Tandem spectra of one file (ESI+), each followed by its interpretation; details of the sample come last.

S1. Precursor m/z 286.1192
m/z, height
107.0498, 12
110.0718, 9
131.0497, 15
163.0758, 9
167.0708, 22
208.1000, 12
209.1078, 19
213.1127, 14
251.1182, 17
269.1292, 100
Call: Ion C15H16N3O3+, likely [M+H]+ of C15H15N3O3; structure open. Some main peaks are unassigned, so the spectrum may be mixed. RT = 430 s

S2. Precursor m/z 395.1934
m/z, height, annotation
70.0660, 37, C4H8N+
74.0721, 11, 
91.0550, 7, C7H7+
98.0972, 10, C6H12N+
113.0968, 8, C7H13O+
115.0872, 11, C5H11N2O+
116.0712, 20, C5H10NO2+
144.1134, 6, C6H14N3O+
189.1352, 41, C7H17N4O2+
395.1936, 100, C18H27N4O6+ (precursor)
Call: Ion C18H27N4O6+, likely [M+H]+ of C18H26N4O6; structure open. RT = 431 s

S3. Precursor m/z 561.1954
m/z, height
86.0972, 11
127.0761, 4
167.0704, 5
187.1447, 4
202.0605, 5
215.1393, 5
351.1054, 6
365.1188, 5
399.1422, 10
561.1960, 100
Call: Low-mass fragments fit 127.0761 C7H11O2+, 86.0972 C5H12N+. Commonly read as 86.0972 (leucine or isoleucine immonium), though other structures fit. RT = 432 s

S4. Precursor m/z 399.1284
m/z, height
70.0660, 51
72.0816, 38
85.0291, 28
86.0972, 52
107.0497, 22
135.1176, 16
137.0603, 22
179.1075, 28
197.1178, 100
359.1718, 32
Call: Low-mass fragments fit 135.1176 C10H15+, 107.0497 C7H7O+, 86.0972 C5H12N+, 85.0291 C4H5O2+, 72.0816 C4H10N+. Commonly read as 86.0972 (leucine or isoleucine immonium), though other structures fit. RT = 432 s

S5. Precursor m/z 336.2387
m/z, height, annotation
70.0660, 65, 
107.0498, 49, C7H7O+
108.0533, 25, 
219.1383, 22, C14H19O2+ loss of C2H15NO4
230.1583, 29, 
237.1492, 47, C14H21O3+ loss of C2H13NO3
255.1598, 39, C14H23O4+ loss of C2H11NO2
273.1705, 100, C14H25O5+ loss of C2H9NO
274.1741, 26, 
291.1814, 30, C14H27O6+ loss of C2H7N
Call: Best ion formula, uncertain: C16H34NO6+. RT = 432 s

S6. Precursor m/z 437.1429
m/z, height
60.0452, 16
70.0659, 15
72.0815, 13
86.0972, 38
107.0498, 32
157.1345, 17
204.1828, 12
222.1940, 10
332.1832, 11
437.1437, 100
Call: Low-mass fragments fit 157.1345 C8H17N2O+, 107.0498 C7H7O+, 86.0972 C5H12N+, 72.0815 C4H10N+, 70.0659 C4H8N+, 60.0452 C2H6NO+. Commonly read as 86.0972 (leucine or isoleucine immonium), 70.0659 (proline immonium), though other structures fit. RT = 432 s

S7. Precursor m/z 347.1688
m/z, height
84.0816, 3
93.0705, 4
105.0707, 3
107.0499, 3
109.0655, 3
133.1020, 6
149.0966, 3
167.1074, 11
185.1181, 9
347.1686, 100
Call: Low-mass fragments fit 149.0966 C10H13O+, 133.1020 C10H13+, 109.0655 C7H9O+, 107.0499 C7H7O+, 105.0707 C8H9+, 93.0705 C7H9+, 84.0816 C5H10N+. Commonly read as 84.0816 (lysine or pipecolate immonium), though other structures fit. RT = 433 s

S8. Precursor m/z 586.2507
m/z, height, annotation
70.0660, 43, 
72.0816, 27, 
84.0815, 51, 
86.0973, 71, 
129.1030, 100, 
131.0497, 44, C9H7O+
161.0602, 23, C10H9O2+
163.0759, 32, C10H11O2+
167.0708, 24, C9H11O3+
209.0818, 53, C11H13O4+
Call: Best ion formula, uncertain: C27H40NO13+. RT = 433 s

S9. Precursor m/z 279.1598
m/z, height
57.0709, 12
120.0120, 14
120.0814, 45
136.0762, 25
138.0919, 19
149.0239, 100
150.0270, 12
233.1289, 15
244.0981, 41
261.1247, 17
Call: Low-mass fragments fit 120.0814 C8H10N+. Commonly read as 120.0814 (phenylalanine immonium), though other structures fit. RT = 434 s

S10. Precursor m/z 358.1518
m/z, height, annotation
85.0294, 5, C4H5O2+
99.0448, 6, C5H7O2+
107.0498, 20, C7H7O+
117.0552, 8, C5H9O3+
136.0623, 100, C5H6N5+
179.1074, 6, C11H15O2+ loss of C6H5N5O2
197.1178, 21, C11H17O3+ loss of C6H3N5O
242.1044, 85, C12H12N5O+ loss of C5H8O3
243.1077, 10, 
358.1518, 46, C17H20N5O4+ (precursor)
Call: [M+H]+ of C17H19N5O4; a weak lead is OCC1OC(n2cnc3c(NCc4ccc(O)cc4)ncnc32)CC1O or something close to it. Likely class: Purine nucleosides. RT = 434 s.
Chance of each structure for C17H19N5O4 [M+H]+: OCC1OC(n2cnc3c(NCc4ccc(O)cc4)ncnc32)CC1O (0.12); other (0.88)

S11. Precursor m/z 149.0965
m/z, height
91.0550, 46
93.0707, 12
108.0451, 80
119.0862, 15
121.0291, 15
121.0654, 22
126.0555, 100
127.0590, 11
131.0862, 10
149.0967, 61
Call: Composition C10H13O+; not identified further. RT = 434 s

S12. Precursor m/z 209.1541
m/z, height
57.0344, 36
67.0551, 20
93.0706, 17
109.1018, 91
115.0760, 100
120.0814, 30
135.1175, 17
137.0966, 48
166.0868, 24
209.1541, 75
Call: Candidate ion formulas, none certain: C13H21O2+ (67% of fragment height). Under C13H21O2+: fragment formulas: 137.0966 C9H13O+, 135.1175 C10H15+, 115.0760 C6H11O2+, 109.1018 C8H13+, 93.0706 C7H9+, 67.0551 C5H7+, 57.0344 C3H5O+. RT = 434 s

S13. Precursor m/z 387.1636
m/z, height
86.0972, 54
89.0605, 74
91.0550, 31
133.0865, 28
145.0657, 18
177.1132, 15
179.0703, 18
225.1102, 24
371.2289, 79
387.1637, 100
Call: Losses from the precursor: C6H10O5 to 225.1102. Low-mass fragments fit 133.0865 C6H13O3+, 91.0550 C7H7+, 89.0605 C4H9O2+, 86.0972 C5H12N+. Commonly read as 133.0865 (polyethylene glycol unit), 91.0550 (benzyl or tropylium), 89.0605 (polyethylene glycol unit), though other structures fit. RT = 435 s

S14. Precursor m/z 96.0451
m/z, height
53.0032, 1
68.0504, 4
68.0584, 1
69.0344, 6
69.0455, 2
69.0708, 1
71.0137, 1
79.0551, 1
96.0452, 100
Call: Losses from the precursor: HCN to 69.0344, CO to 68.0504. RT = 437 s

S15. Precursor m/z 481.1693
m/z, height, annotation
70.0652, 2, 
107.0497, 2, 
269.0645, 6, C10H14NaO7+
423.1275, 63, C18H24NaO10+ loss of C3H6O
424.1311, 14, 
481.1700, 100, C21H30NaO11+ (precursor)
Call: Best ion formula, uncertain: C21H30NaO11+. RT = 437 s

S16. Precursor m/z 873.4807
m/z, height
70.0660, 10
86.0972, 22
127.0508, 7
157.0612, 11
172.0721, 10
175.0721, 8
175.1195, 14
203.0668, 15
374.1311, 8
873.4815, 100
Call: Low-mass fragments fit 172.0721 C6H10N3O3+, 157.0612 C6H9N2O3+, 127.0508 C5H7N2O2+, 86.0972 C5H12N+, 70.0660 C4H8N+. Commonly read as 86.0972 (leucine or isoleucine immonium), 70.0660 (proline immonium), though other structures fit. RT = 437 s

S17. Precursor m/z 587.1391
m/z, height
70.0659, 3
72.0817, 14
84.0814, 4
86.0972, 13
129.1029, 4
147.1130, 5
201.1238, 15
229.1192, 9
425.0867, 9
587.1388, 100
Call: Losses from the precursor: C6H10O5 to 425.0867. Low-mass fragments fit 129.1029 C6H13N2O+, 86.0972 C5H12N+, 84.0814 C5H10N+, 72.0817 C4H10N+, 70.0659 C4H8N+. Commonly read as 86.0972 (leucine or isoleucine immonium), 84.0814 (lysine or pipecolate immonium), 70.0659 (proline immonium), though other structures fit. RT = 438 s

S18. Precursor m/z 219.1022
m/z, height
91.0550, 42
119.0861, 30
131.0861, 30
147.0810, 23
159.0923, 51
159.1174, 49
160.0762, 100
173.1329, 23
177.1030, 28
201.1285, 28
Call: Composition C13H15O3+; not identified further. RT = 438 s

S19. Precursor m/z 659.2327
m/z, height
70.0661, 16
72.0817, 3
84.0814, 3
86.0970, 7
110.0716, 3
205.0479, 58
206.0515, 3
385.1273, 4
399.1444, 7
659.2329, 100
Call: Low-mass fragments fit 110.0716 C5H8N3+, 86.0970 C5H12N+, 84.0814 C5H10N+. RT = 439 s

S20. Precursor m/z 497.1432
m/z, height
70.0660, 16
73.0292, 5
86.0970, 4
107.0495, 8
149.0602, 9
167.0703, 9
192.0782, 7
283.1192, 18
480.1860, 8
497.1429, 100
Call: Low-mass fragments fit 107.0495 C7H7O+, 86.0970 C5H12N+, 73.0292 C3H5O2+. Commonly read as 86.0970 (leucine or isoleucine immonium), though other structures fit. RT = 439 s

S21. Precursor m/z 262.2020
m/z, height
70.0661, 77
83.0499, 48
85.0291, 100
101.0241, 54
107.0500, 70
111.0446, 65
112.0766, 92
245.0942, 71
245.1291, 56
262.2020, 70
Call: Unassigned. RT = 439 s

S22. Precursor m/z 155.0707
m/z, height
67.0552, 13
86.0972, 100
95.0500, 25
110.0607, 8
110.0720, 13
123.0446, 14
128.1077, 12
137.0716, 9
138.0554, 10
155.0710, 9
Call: Losses from the precursor: CH4O to 123.0446, C2H4O2 to 95.0500. Low-mass fragments fit 123.0446 C7H7O2+, 110.0720 C5H8N3+, 110.0607 C6H8NO+, 95.0500 C6H7O+. RT = 439 s

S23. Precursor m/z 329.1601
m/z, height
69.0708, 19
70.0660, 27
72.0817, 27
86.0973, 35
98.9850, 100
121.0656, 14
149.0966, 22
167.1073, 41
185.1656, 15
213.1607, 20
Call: Losses from the precursor: C6H10O5 to 167.1073, C6H12O6 to 149.0966. Low-mass fragments fit 149.0966 C10H13O+, 121.0656 C8H9O+, 86.0973 C5H12N+. Commonly read as 86.0973 (leucine or isoleucine immonium), though other structures fit. RT = 440 s

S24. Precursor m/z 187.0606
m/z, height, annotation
69.0344, 20, C4H5O+ loss of C4H6O4
79.0551, 19, C6H7+ loss of C2H4O5
81.0343, 39, C5H5O+ loss of C3H6O4
81.0707, 33, C6H9+ loss of C2H2O5
85.0292, 35, C4H5O2+ loss of C4H6O3
95.0863, 56, 
123.0811, 100, 
146.0605, 25, 
151.0758, 19, 
187.0610, 39, C8H11O5+ (precursor)
Call: Composition C8H11O5+; not identified further. RT = 440 s

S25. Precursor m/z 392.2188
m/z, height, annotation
70.0660, 100, C4H8N+
71.0693, 4, 
86.0972, 13, C5H12N+
149.0238, 7, C8H5O3+
150.0273, 4, 
183.1498, 5, C10H19N2O+
211.1448, 9, C11H19N2O2+ loss of C9H11NO3
279.1349, 32, C14H19N2O4+ loss of C6H11NO
280.1378, 4, 
392.2195, 38, C20H30N3O5+ (precursor)
Call: [M+H]+ of C20H29N3O5; a weak lead is Ile-Pro-Tyr, CCC(C)C(N)C(=O)N1CCCC1C(=O)NC(Cc1ccc(O)cc1)C(=O)O or something close to it. Likely class: Carboxylic acids and derivatives. RT = 441 s.
Chance of each structure for C20H29N3O5 [M+H]+: Ile-Pro-Tyr, CCC(C)C(N)C(=O)N1CCCC1C(=O)NC(Cc1ccc(O)cc1)C(=O)O (0.29); Leu-Pro-Tyr, CC(C)CC(N)C(=O)N1CCCC1C(=O)NC(Cc1ccc(O)cc1)C(=O)O (0.15); other (0.56)

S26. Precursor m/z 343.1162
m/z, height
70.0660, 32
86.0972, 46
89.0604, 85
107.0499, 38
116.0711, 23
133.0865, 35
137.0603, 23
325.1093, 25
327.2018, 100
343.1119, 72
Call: Low-mass fragments fit 137.0603 C8H9O2+, 133.0865 C6H13O3+, 116.0711 C5H10NO2+, 107.0499 C7H7O+, 89.0604 C4H9O2+, 86.0972 C5H12N+, 70.0660 C4H8N+. Commonly read as 133.0865 (polyethylene glycol unit), 89.0604 (polyethylene glycol unit), 86.0972 (leucine or isoleucine immonium), though other structures fit. RT = 442 s

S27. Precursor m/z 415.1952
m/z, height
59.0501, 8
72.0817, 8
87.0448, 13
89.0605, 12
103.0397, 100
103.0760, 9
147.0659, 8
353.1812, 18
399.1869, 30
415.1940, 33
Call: Low-mass fragments fit 147.0659 C6H11O4+, 103.0760 C5H11O2+, 103.0397 C4H7O3+, 89.0605 C4H9O2+, 87.0448 C4H7O2+. RT = 442 s

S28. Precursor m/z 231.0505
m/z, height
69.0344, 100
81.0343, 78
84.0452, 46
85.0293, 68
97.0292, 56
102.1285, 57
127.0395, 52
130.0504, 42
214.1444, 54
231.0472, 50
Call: Low-mass fragments fit 127.0395 C6H7O3+, 97.0292 C5H5O2+, 85.0293 C4H5O2+, 84.0452 C4H6NO+, 81.0343 C5H5O+. Commonly read as 84.0452 (glutamate or glutamine fragment), though other structures fit. RT = 442 s

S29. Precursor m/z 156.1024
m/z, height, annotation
69.0707, 6, C5H9+ loss of C3H5NO2
86.0972, 100, C5H12N+ loss of C3H2O2
87.1005, 9, 
95.0613, 8, 
97.0656, 8, C6H9O+ loss of C2H5NO
110.0721, 10, 
128.1075, 10, C7H14NO+ loss of CO
138.0553, 6, 
139.0867, 18, 
156.1028, 10, C8H14NO2+ (precursor)
Call: Ion C8H14NO2+, likely [M+H]+ of C8H13NO2; structure open. RT = 442 s

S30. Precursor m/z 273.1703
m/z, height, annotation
93.0706, 48, C7H9+ loss of C7H16O5
101.0604, 49, C5H9O2+ loss of C9H16O3
119.0861, 70, C9H11+ loss of C5H14O5
147.0807, 60, C10H11O+ loss of C4H14O4
149.0602, 96, C9H9O2+ loss of C5H16O3
153.0705, 61, 
181.0654, 100, 
213.0917, 72, 
237.1495, 56, C14H21O3+ loss of 2 H2O
241.0866, 84, 
Call: Best ion formula, uncertain: C14H25O5+. RT = 443 s

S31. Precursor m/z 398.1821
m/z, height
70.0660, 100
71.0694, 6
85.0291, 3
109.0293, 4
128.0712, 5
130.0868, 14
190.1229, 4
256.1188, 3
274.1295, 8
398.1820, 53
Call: Low-mass fragments fit 130.0868 C6H12NO2+, 128.0712 C6H10NO2+. RT = 444 s

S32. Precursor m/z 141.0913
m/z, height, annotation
79.0551, 30, C6H7+ loss of C2H6O2
81.0707, 73, C6H9+ loss of C2H4O2
95.0499, 22, C6H7O+ loss of C2H6O
95.0863, 100, C7H11+ loss of CH2O2
96.0452, 41, 
96.0815, 26, 
100.0764, 23, 
123.0810, 50, C8H11O+ loss of H2O
124.0399, 51, 
124.0762, 21, 
Call: Ion C8H13O2+, likely [M+H]+ of C8H12O2; structure open. RT = 445 s

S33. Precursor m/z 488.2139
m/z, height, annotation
70.0659, 22, 
72.0817, 48, 
86.0973, 100, 
107.0499, 76, C7H7O+
129.1030, 17, 
201.1236, 20, 
220.1185, 23, C9H18NO5+
261.1465, 17, 
265.1415, 15, 
327.1424, 29, 
Call: Best ion formula, uncertain: C22H34NO11+. This spectrum alone may not be enough to confirm it. RT = 445 s

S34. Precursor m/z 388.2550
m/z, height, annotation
89.0605, 100, C4H9O2+
91.0550, 23, C7H7+
107.0499, 14, C7H7O+
133.0866, 45, C6H13O3+
167.0709, 15, C9H11O3+
177.0549, 14, C10H9O3+
177.1127, 18, C8H17O4+
181.0502, 46, C9H9O4+
371.2287, 96, C16H35O9+ loss of NH3
372.2328, 23, 
Call: Likely Octaethylene glycol, OCCOCCOCCOCCOCCOCCOCCOCCO (C16H34O9, [M+NH4]+). RT = 446 s.
Chance of each structure for C16H34O9 [M+NH4]+: Octaethylene glycol, OCCOCCOCCOCCOCCOCCOCCOCCO (0.83); other (0.17)

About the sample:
Organism or sample type: Cyrtopodium glutiniferum
MS platform: Q Exactive Plus
Preparation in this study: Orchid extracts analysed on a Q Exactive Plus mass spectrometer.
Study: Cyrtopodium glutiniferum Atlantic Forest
